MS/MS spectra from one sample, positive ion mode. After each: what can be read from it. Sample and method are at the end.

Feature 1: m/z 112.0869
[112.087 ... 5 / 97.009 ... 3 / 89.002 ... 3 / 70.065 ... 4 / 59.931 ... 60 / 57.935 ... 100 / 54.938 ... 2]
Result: C5H10N3+; most likely C5H9N3 as [M+H]+. No structure assigned. Much of the strong signal is not assigned to this ion. Retention 15.3 min.

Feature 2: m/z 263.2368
[263.237 ... 100 <precursor> / 245.227 ... 33 <C18H29+ loss of H2O> / 135.117 ... 10 <C10H15+> / 133.101 ... 15 <C10H13+> / 123.117 ... 15 <C9H15+> / 121.101 ... 12 <C9H13+> / 109.101 ... 34 <C8H13+> / 107.086 ... 11 <C8H11+> / 95.086 ... 67 <C7H11+> / 93.070 ... 25 <C7H9+> / 91.054 ... 25 <C7H7+> / 83.086 ... 11 <C6H11+> / 81.070 ... 80 <C6H9+> / 79.054 ... 21 <C6H7+> / 69.070 ... 20 <C5H9+> / 67.054 ... 94 <C5H7+> / 65.039 ... 13 <C5H5+> / 57.070 ... 20 <C4H9+> / 55.055 ... 36 <C4H7+> / 53.039 ... 12 <C4H5+> / 53.003 ... 12 <C3HO+> / 51.023 ... 16 <C4H3+>]
Result: Composition C18H31O+; not identified further. Class: Fatty Acyls. Retention 15.3 min.

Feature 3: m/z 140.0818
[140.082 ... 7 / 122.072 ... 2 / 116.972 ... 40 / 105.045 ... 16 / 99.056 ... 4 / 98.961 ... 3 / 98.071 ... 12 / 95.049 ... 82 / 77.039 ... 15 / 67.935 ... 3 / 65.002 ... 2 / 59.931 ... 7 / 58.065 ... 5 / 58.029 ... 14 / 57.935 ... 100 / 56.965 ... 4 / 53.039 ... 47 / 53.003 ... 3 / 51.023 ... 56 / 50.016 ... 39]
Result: Composition C6H10N3O+; not identified further. Retention 15.3 min.

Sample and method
Source: Homo sapiens
Acquired on: Q Exactive
Clinical group: first episode psychosis
Material: plasma
Dataset: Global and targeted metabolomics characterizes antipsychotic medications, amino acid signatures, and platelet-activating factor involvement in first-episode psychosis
